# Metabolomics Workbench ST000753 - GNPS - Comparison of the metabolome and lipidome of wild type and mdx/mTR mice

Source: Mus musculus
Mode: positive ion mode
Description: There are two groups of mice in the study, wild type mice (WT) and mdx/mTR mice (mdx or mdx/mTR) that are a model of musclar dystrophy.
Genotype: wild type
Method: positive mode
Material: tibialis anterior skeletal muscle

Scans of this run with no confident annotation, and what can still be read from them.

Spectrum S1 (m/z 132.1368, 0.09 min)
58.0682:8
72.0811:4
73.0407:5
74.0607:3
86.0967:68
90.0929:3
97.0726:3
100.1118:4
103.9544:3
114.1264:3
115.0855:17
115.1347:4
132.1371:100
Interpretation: Small ions: 100.1118 C6H14N+, 86.0967 C5H12N+, 72.0811 C4H10N+. Commonly read as 86.0967 (leucine or isoleucine immonium), though other structures fit. Formula: undetermined. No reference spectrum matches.

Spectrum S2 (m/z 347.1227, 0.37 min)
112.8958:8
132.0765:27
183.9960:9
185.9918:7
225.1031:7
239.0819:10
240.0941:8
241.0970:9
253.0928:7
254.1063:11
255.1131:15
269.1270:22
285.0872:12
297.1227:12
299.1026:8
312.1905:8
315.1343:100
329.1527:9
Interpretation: Best ion formula, uncertain: C17H19N2O6+.

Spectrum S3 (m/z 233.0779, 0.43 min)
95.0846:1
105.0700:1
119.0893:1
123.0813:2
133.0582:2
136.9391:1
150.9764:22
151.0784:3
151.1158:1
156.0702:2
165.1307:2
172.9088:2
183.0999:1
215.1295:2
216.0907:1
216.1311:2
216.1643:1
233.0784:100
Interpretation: Best ion formula, uncertain: C11H14NaO4+. This spectrum alone may not be enough to confirm it.

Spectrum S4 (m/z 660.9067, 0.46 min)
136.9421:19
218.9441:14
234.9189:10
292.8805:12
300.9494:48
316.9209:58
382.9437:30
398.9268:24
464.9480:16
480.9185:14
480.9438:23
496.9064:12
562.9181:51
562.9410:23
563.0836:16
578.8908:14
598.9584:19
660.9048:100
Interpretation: Likely inorganic or metal-containing ion. This scan alone may not settle the call.

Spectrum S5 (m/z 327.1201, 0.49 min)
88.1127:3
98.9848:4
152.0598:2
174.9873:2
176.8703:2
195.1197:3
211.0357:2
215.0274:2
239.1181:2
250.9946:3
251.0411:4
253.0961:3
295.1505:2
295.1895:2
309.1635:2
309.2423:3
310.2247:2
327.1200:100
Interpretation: Best ion formula, uncertain: C14H19N2O7+. This spectrum alone may not be enough to confirm it.

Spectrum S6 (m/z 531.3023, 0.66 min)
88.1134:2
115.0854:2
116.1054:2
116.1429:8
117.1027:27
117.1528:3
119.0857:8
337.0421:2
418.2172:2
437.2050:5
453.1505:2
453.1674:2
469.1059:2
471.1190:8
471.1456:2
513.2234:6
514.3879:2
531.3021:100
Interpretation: Small ions: 119.0857 C9H11+, 117.1027 C5H13N2O+, 116.1429 C7H18N+. Formula: undetermined. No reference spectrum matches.

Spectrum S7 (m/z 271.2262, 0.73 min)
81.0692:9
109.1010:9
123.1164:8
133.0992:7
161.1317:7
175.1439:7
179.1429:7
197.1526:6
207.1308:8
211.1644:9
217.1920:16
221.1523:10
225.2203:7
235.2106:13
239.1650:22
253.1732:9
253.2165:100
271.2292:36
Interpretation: Likely formula C16H30O3 ([M+H]+, ion C16H31O3+). This scan alone may not settle the call.
Chance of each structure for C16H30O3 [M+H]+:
8% 8-Oxohexadecanoic acid, CCCCCCCCC(=O)CCCCCCC(=O)O
5% 4-keto palmitic acid, CCCCCCCCCCCCC(=O)CCC(=O)O
3% 9-Oxohexadecanoic acid, CCCCCCCC(=O)CCCCCCCC(=O)O
84% not listed
Assigned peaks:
m/z 271.2292 C16H31O3+ precursor
m/z 253.2165 C16H29O2+ (loss of H2O)
m/z 225.2203 C15H29O+ (loss of CH2O2)
m/z 197.1526 C12H21O2+ (loss of C4H10O)
m/z 123.1164 C9H15+
m/z 109.1010 C8H13+
m/z 81.0692 C6H9+

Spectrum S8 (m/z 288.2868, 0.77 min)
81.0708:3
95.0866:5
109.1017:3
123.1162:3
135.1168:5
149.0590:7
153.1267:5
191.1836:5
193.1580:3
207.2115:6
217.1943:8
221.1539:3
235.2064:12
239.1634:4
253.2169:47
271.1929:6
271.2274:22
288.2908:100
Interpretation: Small ions: 81.0708 C6H9+. Formula: undetermined. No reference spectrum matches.

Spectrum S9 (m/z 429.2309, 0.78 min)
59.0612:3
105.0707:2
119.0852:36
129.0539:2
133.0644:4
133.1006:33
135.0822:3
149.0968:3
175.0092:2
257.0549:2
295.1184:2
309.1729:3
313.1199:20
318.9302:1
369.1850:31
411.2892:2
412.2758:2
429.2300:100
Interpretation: Small ions: 149.0968 C10H13O+, 133.1006 C10H13+, 119.0852 C9H11+, 105.0707 C8H9+, 59.0612 C2H7N2+. Formula: undetermined. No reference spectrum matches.

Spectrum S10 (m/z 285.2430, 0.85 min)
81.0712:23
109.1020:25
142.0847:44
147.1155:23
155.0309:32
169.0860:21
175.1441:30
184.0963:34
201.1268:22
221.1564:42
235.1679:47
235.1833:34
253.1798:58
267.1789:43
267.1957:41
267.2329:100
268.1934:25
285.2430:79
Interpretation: Composition C17H33O3+; not identified further.

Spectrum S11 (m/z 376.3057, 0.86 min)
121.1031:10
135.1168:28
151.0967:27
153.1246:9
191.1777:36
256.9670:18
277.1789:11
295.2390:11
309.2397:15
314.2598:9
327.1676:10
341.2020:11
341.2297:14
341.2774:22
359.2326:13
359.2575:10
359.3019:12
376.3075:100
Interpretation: Best ion formula, uncertain: C20H42NO5+.

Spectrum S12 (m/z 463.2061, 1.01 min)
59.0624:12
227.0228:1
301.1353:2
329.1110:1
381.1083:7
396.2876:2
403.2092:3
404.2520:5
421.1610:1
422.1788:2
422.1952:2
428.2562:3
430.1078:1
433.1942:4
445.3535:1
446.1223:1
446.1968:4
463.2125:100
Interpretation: Precursor loses CH2O to 433.1942. Formula: undetermined. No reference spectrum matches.

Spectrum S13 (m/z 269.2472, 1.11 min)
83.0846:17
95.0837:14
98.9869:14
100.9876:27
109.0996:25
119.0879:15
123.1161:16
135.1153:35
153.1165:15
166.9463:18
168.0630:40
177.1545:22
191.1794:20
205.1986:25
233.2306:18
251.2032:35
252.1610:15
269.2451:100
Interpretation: Best ion formula, uncertain: C17H33O2+.

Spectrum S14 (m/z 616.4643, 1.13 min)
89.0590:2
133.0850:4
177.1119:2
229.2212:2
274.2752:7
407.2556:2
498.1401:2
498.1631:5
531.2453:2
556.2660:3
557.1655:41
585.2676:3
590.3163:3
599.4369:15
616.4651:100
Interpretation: Best ion formula, uncertain: C30H66NO11+. This spectrum alone may not be enough to confirm it.

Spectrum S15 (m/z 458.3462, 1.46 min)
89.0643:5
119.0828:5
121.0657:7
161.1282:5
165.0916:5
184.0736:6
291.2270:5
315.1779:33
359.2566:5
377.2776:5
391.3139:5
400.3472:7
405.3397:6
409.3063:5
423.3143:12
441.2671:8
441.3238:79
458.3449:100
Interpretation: Small ions: 121.0657 C8H9O+. Formula: undetermined. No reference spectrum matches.
